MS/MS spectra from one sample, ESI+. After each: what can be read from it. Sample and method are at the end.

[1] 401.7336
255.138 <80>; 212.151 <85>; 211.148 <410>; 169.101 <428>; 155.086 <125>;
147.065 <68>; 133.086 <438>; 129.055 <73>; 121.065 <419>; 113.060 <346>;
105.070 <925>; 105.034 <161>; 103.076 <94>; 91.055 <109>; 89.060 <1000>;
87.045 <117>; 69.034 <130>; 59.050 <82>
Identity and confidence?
Fragments with one fitting formula: 121.065 C8H9O+, 113.060 C6H9O2+, 105.070 C8H9+, 103.076 C5H11O2+, 91.055 C7H7+, 89.060 C4H9O2+, 87.045 C4H7O2+, 69.034 C4H5O+, 59.050 C3H7O+. Commonly read as 89.060 (polyethylene glycol unit), though other structures fit. No confident formula. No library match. tR 854 s.

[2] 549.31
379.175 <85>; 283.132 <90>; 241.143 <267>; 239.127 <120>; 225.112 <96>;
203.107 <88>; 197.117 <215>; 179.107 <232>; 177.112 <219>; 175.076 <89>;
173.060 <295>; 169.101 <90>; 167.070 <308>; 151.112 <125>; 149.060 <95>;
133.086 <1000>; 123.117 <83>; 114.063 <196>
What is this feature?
Fragments with one fitting formula: 123.117 C9H15+. No confident formula. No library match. tR 852 s.

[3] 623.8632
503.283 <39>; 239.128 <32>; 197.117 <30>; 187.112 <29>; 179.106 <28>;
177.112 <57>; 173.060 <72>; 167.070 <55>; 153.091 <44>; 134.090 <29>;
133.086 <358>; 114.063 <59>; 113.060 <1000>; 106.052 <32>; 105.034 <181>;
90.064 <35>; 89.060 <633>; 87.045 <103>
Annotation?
Fragments with one fitting formula: 113.060 C6H9O2+, 89.060 C4H9O2+, 87.045 C4H7O2+. Commonly read as 89.060 (polyethylene glycol unit), though other structures fit. No confident formula. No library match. tR 838 s.

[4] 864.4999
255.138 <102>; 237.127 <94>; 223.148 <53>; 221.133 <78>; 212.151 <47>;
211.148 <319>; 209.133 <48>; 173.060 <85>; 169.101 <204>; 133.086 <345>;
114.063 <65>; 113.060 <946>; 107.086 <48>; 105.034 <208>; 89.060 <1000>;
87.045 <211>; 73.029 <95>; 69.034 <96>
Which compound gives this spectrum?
Fragments with one fitting formula: 113.060 C6H9O2+, 89.060 C4H9O2+, 87.045 C4H7O2+, 73.029 C3H5O2+, 69.034 C4H5O+. Commonly read as 89.060 (polyethylene glycol unit), though other structures fit. No confident formula. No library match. tR 853 s.

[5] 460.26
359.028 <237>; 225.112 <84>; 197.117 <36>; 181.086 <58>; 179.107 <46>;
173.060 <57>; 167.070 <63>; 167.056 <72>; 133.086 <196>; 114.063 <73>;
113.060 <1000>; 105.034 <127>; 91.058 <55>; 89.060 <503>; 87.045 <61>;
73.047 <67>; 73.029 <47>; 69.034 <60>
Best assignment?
Fragments with one fitting formula: 113.060 C6H9O2+, 89.060 C4H9O2+, 87.045 C4H7O2+, 69.034 C4H5O+. Commonly read as 89.060 (polyethylene glycol unit), though other structures fit. No confident formula. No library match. tR 839 s.

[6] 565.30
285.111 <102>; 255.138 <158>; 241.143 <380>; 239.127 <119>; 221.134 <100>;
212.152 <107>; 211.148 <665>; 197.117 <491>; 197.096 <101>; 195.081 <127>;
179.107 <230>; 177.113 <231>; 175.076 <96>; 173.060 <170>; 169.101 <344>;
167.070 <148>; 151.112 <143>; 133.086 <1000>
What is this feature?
No confident formula. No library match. tR 847 s.

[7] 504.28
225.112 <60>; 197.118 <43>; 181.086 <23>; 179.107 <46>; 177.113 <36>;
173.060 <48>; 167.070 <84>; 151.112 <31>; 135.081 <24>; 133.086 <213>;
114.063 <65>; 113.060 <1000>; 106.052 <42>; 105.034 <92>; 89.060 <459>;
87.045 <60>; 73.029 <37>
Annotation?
Fragments with one fitting formula: 113.060 C6H9O2+, 89.060 C4H9O2+, 87.045 C4H7O2+. Commonly read as 89.060 (polyethylene glycol unit), though other structures fit. No confident formula. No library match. tR 837 s.

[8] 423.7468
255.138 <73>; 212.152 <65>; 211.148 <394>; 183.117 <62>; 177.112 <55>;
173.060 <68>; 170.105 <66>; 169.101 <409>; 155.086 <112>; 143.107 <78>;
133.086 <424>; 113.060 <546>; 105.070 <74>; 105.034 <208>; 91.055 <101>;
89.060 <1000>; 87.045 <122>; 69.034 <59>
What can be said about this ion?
Fragments with one fitting formula: 113.060 C6H9O2+, 105.070 C8H9+, 91.055 C7H7+, 89.060 C4H9O2+, 87.045 C4H7O2+, 69.034 C4H5O+. Commonly read as 89.060 (polyethylene glycol unit), though other structures fit. No confident formula. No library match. tR 854 s.

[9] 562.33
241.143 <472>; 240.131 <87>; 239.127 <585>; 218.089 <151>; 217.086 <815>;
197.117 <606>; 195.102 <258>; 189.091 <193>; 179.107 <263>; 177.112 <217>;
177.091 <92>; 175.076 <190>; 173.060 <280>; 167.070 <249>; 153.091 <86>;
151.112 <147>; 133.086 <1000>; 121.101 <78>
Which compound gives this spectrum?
Fragments with one fitting formula: 121.101 C9H13+. No confident formula. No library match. tR 849 s.

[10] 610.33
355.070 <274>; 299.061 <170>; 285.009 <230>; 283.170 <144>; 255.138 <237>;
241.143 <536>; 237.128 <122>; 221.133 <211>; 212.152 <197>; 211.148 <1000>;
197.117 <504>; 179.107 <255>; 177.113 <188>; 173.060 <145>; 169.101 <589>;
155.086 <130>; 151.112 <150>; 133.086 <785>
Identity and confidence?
No confident formula. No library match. tR 851 s.

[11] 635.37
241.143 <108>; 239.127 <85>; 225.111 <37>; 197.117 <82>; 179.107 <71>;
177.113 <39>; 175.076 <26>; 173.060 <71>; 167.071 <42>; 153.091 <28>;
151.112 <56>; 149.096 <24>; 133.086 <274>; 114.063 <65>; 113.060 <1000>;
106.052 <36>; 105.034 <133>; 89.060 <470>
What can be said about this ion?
Fragments with one fitting formula: 113.060 C6H9O2+, 89.060 C4H9O2+. Commonly read as 89.060 (polyethylene glycol unit), though other structures fit. No confident formula. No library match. tR 843 s.

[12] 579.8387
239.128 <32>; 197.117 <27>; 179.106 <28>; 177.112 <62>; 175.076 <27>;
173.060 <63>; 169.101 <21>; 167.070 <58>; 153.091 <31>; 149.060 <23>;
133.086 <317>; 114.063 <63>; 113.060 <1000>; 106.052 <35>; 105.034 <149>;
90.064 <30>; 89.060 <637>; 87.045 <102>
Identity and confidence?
Fragments with one fitting formula: 113.060 C6H9O2+, 89.060 C4H9O2+, 87.045 C4H7O2+. Commonly read as 89.060 (polyethylene glycol unit), though other structures fit. No confident formula. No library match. tR 850 s.

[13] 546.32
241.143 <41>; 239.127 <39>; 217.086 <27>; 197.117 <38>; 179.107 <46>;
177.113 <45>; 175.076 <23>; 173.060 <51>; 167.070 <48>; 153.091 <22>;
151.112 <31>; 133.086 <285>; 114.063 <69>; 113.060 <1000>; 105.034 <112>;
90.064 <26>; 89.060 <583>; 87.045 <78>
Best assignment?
Fragments with one fitting formula: 113.060 C6H9O2+, 89.060 C4H9O2+, 87.045 C4H7O2+. Commonly read as 89.060 (polyethylene glycol unit), though other structures fit. No confident formula. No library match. tR 846 s.

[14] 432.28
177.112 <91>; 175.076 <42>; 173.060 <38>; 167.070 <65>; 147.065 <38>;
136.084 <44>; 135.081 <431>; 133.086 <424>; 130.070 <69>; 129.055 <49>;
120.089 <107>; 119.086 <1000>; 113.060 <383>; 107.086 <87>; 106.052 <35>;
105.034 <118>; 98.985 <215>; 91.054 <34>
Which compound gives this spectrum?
Fragments with one fitting formula: 119.086 C9H11+, 113.060 C6H9O2+, 107.086 C8H11+. No confident formula. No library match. tR 840 s.

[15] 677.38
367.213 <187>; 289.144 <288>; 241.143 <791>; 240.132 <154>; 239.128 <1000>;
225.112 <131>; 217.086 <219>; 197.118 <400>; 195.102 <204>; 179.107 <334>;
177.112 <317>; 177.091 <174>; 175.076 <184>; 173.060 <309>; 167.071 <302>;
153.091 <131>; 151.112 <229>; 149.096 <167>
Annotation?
No confident formula. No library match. tR 854 s.

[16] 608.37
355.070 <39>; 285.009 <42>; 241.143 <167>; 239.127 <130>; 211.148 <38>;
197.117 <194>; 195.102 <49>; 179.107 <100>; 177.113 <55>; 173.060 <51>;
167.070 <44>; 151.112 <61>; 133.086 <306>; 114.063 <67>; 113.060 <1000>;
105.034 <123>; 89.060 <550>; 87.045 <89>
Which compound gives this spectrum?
Fragments with one fitting formula: 113.060 C6H9O2+, 89.060 C4H9O2+, 87.045 C4H7O2+. Commonly read as 89.060 (polyethylene glycol unit), though other structures fit. No confident formula. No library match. tR 840 s.

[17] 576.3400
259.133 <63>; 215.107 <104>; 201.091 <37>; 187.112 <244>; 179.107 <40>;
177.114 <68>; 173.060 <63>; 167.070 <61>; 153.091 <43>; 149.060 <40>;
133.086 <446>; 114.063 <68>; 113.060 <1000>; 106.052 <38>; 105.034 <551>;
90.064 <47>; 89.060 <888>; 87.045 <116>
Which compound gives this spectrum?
Fragments with one fitting formula: 113.060 C6H9O2+, 89.060 C4H9O2+, 87.045 C4H7O2+. Commonly read as 89.060 (polyethylene glycol unit), though other structures fit. No confident formula. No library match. tR 837 s.

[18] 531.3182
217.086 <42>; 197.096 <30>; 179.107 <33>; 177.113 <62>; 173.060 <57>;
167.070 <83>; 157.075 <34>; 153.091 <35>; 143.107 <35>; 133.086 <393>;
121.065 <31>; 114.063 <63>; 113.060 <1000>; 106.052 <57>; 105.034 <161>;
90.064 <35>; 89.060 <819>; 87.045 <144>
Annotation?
Fragments with one fitting formula: 113.060 C6H9O2+, 89.060 C4H9O2+, 87.045 C4H7O2+. Commonly read as 89.060 (polyethylene glycol unit), though other structures fit. No confident formula. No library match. tR 845 s.

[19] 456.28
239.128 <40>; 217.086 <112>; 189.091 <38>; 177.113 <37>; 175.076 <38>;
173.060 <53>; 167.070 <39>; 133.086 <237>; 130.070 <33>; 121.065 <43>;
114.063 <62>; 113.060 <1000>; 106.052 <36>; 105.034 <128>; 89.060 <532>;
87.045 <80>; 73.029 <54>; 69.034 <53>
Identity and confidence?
Fragments with one fitting formula: 113.060 C6H9O2+, 89.060 C4H9O2+, 87.045 C4H7O2+, 73.029 C3H5O2+, 69.034 C4H5O+. Commonly read as 89.060 (polyethylene glycol unit), though other structures fit. No confident formula. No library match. tR 844 s.

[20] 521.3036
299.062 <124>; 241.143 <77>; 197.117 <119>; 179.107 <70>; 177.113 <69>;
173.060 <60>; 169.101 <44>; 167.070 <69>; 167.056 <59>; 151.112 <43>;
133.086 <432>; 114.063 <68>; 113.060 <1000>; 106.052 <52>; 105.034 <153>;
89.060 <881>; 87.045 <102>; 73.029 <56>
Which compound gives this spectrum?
Fragments with one fitting formula: 113.060 C6H9O2+, 89.060 C4H9O2+, 87.045 C4H7O2+, 73.029 C3H5O2+. Commonly read as 89.060 (polyethylene glycol unit), though other structures fit. No confident formula. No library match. tR 837 s.

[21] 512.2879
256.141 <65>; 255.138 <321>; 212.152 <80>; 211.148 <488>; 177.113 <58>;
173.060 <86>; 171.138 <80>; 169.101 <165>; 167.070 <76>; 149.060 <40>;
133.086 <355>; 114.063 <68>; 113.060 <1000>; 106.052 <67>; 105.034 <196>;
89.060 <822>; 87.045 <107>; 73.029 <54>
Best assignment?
Fragments with one fitting formula: 113.060 C6H9O2+, 89.060 C4H9O2+, 87.045 C4H7O2+, 73.029 C3H5O2+. Commonly read as 89.060 (polyethylene glycol unit), though other structures fit. No confident formula. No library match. tR 836 s.

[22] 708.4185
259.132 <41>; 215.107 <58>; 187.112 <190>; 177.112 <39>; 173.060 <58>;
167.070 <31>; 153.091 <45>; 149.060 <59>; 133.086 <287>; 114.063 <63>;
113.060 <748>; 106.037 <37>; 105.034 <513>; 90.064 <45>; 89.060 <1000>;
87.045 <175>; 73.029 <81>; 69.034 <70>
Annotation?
Fragments with one fitting formula: 113.060 C6H9O2+, 89.060 C4H9O2+, 87.045 C4H7O2+, 73.029 C3H5O2+, 69.034 C4H5O+. Commonly read as 89.060 (polyethylene glycol unit), though other structures fit. No confident formula. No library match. tR 842 s.

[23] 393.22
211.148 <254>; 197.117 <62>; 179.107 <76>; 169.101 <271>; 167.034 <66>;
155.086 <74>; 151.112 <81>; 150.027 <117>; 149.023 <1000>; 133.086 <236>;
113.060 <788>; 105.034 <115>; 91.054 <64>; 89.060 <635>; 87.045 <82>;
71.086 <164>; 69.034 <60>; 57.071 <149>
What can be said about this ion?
Fragments with one fitting formula: 113.060 C6H9O2+, 91.054 C7H7+, 89.060 C4H9O2+, 87.045 C4H7O2+, 71.086 C5H11+, 69.034 C4H5O+, 57.071 C4H9+. Commonly read as 89.060 (polyethylene glycol unit), though other structures fit. No confident formula. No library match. tR 854 s.

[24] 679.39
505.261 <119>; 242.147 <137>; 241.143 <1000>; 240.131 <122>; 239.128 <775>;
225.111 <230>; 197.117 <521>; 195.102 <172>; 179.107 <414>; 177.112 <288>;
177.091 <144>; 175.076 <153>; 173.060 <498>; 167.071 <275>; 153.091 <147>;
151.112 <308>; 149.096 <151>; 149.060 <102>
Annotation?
No confident formula. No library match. tR 851 s.

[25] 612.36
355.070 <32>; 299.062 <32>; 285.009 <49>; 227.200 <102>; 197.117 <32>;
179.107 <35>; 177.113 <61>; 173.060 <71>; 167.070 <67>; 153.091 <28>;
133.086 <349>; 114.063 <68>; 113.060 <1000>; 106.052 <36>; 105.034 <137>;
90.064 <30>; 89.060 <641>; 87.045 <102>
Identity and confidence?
Fragments with one fitting formula: 113.060 C6H9O2+, 89.060 C4H9O2+, 87.045 C4H7O2+. Commonly read as 89.060 (polyethylene glycol unit), though other structures fit. No confident formula. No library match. tR 841 s.

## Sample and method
Organism: Theonella swinhoei
Acquired on: Q Exactive
Preparation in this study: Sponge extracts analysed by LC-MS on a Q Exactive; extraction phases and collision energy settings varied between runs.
Study: Theonella swinhoei (white chemotype)
